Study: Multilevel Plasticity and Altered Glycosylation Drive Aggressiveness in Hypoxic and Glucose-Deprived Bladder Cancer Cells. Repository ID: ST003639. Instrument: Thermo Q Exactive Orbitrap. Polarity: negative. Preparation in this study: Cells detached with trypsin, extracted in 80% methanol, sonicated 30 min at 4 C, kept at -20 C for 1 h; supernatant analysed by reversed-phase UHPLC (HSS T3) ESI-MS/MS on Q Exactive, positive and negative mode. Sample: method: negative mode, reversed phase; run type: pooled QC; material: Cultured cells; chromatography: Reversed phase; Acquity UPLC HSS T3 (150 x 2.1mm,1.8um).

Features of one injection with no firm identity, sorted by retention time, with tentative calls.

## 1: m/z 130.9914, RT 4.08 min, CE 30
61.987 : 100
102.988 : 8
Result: Likely inorganic or metal-containing ion. This scan alone may not settle the call.

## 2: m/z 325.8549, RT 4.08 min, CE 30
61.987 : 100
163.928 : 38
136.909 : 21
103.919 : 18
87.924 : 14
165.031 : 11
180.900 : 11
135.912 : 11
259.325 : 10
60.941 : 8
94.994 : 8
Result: Likely inorganic or metal-containing ion.

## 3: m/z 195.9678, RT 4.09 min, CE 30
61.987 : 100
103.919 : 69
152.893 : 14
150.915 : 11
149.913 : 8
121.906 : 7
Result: Likely inorganic or metal-containing ion. The spectrum may be mixed.

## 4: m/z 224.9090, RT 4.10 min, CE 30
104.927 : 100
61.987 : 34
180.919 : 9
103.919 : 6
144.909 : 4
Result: Likely inorganic or metal-containing ion.

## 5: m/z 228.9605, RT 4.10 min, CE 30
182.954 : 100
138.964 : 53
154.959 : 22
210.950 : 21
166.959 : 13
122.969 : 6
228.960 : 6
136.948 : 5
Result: Likely inorganic or metal-containing ion.

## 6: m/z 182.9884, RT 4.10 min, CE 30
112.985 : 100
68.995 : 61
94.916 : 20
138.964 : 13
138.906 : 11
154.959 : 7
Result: Likely inorganic or metal-containing ion. This scan alone may not settle the call.

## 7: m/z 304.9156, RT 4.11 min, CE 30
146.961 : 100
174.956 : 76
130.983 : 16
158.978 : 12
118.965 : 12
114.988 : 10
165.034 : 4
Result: Likely inorganic or metal-containing ion.

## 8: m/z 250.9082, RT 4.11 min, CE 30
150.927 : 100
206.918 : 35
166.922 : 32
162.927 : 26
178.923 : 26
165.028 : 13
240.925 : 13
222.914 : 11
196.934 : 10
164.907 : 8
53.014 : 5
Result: Likely inorganic or metal-containing ion.

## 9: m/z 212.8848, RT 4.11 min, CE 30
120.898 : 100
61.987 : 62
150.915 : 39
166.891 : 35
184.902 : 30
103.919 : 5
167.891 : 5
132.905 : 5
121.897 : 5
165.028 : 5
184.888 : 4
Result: Likely inorganic or metal-containing ion.

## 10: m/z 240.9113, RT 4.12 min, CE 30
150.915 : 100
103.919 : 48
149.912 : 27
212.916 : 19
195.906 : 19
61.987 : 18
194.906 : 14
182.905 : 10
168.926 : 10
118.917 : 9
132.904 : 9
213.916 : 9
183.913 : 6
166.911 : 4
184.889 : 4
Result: Likely inorganic or metal-containing ion.

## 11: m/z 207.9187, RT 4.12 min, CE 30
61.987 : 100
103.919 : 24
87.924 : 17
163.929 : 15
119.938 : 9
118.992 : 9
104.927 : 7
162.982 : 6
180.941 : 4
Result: Likely inorganic or metal-containing ion.

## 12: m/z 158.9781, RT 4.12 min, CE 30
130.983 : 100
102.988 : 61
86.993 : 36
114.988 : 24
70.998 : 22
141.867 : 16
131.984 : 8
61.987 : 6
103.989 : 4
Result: Neutral losses: CO to 130.983, CO2 to 114.988. Formula: undetermined. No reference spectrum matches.

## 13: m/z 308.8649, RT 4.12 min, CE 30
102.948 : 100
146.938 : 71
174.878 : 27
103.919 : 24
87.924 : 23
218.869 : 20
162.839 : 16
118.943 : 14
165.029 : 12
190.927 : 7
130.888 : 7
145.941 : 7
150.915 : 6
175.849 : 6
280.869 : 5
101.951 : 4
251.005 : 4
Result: Likely inorganic or metal-containing ion.

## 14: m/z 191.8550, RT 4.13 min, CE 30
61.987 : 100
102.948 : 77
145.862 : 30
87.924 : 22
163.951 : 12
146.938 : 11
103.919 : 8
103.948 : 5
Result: Likely inorganic or metal-containing ion. The spectrum may be mixed.

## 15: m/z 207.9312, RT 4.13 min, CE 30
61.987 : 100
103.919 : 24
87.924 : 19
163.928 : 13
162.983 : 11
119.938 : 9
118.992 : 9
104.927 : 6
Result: Likely inorganic or metal-containing ion. The spectrum may be mixed.

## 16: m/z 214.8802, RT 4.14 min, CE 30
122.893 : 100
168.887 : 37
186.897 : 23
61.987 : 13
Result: Likely inorganic or metal-containing ion.

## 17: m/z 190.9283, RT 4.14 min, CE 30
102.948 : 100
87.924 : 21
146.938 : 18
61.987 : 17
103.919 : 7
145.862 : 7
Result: Likely inorganic or metal-containing ion.

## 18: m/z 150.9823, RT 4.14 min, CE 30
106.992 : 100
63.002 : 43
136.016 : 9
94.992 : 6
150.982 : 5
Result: Tentative composition C2H3N2O4S-.

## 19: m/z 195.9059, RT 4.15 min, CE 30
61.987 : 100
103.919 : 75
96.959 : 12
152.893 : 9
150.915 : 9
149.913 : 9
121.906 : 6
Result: Likely inorganic or metal-containing ion. The spectrum may be mixed.

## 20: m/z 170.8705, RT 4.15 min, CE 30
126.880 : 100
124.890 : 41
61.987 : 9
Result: Likely inorganic or metal-containing ion. The spectrum may be mixed.

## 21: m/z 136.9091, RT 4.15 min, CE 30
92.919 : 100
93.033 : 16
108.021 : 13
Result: Neutral losses: CO2 to 92.919. Formula: undetermined. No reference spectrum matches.

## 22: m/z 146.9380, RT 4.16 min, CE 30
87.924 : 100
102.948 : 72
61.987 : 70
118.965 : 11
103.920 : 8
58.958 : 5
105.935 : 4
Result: Likely inorganic or metal-containing ion.
